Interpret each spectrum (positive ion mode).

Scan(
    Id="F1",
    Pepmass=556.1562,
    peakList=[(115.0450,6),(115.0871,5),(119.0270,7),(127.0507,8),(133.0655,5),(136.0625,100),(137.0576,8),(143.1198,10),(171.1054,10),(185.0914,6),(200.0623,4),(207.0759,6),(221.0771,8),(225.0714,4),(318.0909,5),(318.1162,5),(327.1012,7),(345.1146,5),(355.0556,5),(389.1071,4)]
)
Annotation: Tentatively Cc1cn(C2CC(OP(=O)(O)OCC3OC(n4cnc5c(N)ncnc54)CC3O)C(CO)O2)c(=O)[nH]c1=O (C20H26N7O10P, [M+H]+). (p = 0.57). Eluted at 0.9 min.
Peak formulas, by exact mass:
  133.0655 C9H9O+
  115.0871 C5H11N2O+

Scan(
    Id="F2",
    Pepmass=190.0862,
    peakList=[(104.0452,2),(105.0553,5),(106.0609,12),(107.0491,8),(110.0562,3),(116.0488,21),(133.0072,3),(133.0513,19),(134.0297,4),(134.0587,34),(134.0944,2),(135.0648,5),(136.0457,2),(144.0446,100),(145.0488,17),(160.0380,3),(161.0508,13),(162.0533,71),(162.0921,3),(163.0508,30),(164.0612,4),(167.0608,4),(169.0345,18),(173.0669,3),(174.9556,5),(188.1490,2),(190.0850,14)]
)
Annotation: Likely formula C11H11NO2 ([M+H]+, ion C11H12NO2+). (p = 0.86). Eluted at 3.2 min.
Peak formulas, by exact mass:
  190.0850 precursor
  162.0533 C9H8NO2+ (C2H4 lost)
  144.0446 C9H6NO+ (C2H6O lost)
  134.0587 C8H8NO+ (C3H4O lost)
  116.0488 C8H6N+ (C3H6O2 lost)
  107.0491 C7H7O+ (C4H5NO lost)

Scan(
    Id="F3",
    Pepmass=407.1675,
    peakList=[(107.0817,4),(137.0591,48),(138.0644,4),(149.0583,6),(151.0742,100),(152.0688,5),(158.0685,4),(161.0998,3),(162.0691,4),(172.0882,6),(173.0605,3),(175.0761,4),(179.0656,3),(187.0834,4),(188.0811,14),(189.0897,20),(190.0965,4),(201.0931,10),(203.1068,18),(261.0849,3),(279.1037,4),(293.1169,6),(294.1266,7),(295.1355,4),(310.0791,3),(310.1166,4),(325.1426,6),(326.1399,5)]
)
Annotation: Tentative composition C21H27O8+. (p = 0.52). Eluted at 3.5 min.
Peak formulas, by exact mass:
  325.1426 C20H21O4+ (CH6O4 lost)
  293.1169 C19H17O3+ (C2H10O5 lost)
  203.1068 C13H15O2+
  189.0897 C12H13O2+
  175.0761 C11H11O2+
  151.0742 C9H11O2+
  149.0583 C9H9O2+
  137.0591 C8H9O2+

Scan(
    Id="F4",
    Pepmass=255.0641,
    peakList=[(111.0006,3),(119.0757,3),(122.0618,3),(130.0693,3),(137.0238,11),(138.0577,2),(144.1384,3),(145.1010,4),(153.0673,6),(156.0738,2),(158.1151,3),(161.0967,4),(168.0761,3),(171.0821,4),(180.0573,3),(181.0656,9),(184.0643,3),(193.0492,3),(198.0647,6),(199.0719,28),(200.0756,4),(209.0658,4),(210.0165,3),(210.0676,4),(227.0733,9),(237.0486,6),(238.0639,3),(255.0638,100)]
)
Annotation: Composition C15H11O4+; not identified further. Eluted at 3.5 min.

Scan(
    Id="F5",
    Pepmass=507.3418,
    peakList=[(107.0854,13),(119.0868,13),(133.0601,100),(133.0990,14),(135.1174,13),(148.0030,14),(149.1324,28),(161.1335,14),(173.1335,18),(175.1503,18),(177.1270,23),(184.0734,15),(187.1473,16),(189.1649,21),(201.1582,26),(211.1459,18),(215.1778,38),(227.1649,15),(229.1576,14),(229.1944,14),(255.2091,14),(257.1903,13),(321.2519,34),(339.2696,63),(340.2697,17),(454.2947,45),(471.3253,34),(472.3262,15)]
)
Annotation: Likely Asn-UDCA, CC(CCC(=O)NC(CC(N)=O)C(=O)O)C1CCC2C3C(O)CC4CC(O)CCC4(C)C3CCC12C or a close isomer (C28H46N2O6, [M+H]+). Likely class: Steroids and steroid derivatives. (p = 0.84). Eluted at 4.7 min.
Peak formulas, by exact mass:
  471.3253 C28H43N2O4+ (2 H2O lost)
  454.2947 C28H40NO4+ (2 H2O + NH3 lost)
  339.2696 C24H35O+ (C4H12N2O5 lost)
  321.2519 C19H33N2O2+ (C9H14O4 lost)
  257.1903 C18H25O+
  255.2091 C19H27+
  229.1944 C17H25+
  229.1576 C16H21O+
  227.1649 C13H23O3+
  215.1778 C16H23+
  201.1582 C10H21N2O2+
  189.1649 C14H21+
  187.1473 C14H19+
  184.0734 C12H10NO+
  177.1270 C12H17O+
  173.1335 C13H17+
  161.1335 C12H17+
  149.1324 C11H17+
  135.1174 C10H15+
  133.0990 C10H13+
  133.0601 C4H9N2O3+
  119.0868 C9H11+
  107.0854 C8H11+
Chance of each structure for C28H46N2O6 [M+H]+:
  Asn-UDCA, CC(CCC(=O)NC(CC(N)=O)C(=O)O)C1CCC2C3C(O)CC4CC(O)CCC4(C)C3CCC12C (0.10)
  not listed (0.90)

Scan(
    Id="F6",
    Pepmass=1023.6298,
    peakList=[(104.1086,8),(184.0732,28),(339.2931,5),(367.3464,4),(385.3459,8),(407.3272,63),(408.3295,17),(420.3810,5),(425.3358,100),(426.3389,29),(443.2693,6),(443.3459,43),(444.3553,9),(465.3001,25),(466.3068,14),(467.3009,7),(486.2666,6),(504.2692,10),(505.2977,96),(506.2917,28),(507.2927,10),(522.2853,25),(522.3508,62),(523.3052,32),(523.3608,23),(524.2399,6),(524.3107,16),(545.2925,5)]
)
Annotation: Tentative composition C54H96NaO12S2+. This ion alone may not settle the call. (p = 0.73). Eluted at 6.1 min.

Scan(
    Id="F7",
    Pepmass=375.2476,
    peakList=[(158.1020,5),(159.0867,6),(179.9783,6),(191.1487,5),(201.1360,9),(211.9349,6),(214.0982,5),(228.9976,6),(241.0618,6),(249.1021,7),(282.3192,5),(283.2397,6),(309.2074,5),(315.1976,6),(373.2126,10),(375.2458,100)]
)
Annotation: Tentative composition C21H36NaO4+. This ion alone may not settle the call. Eluted at 6.6 min.

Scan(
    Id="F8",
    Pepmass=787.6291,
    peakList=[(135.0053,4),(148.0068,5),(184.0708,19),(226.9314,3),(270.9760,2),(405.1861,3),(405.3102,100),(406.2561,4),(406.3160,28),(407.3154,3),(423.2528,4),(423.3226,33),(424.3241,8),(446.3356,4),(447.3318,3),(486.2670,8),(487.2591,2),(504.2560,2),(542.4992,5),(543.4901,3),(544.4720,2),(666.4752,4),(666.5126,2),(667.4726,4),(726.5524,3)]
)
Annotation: Composition C54H84NaO2+; not identified further. This scan alone may not settle the call. (p = 0.94). Eluted at 9.1 min.

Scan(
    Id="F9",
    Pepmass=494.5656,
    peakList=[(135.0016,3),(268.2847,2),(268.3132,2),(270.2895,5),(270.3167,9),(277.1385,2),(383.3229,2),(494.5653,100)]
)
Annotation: Tentative composition C34H72N+. Eluted at 10.2 min.

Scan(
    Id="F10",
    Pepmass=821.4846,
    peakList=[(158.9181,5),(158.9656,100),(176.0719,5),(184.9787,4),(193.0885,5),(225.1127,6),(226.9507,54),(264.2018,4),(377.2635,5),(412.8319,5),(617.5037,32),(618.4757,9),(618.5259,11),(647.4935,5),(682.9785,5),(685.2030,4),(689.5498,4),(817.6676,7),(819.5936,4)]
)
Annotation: Tentative composition C36H78NaO14P2+. What was isolated is the M+2 isotope of that ion. Eluted at 10.4 min.

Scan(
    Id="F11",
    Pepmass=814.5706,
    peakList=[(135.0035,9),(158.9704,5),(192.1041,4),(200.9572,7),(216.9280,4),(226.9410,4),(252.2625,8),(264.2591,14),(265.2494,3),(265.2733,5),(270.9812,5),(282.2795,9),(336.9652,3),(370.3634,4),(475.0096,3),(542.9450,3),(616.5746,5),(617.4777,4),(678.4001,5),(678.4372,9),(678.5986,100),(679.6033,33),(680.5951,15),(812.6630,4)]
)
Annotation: Tentative composition C48H81NO7P+. This ion alone may not settle the call. Eluted at 10.5 min.

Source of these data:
Source given for the study: animalia
MS platform: maXis
Preparation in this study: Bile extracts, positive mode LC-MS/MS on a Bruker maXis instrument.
Method: positive mode LC-MS/MS, maXis
Material: bile
Data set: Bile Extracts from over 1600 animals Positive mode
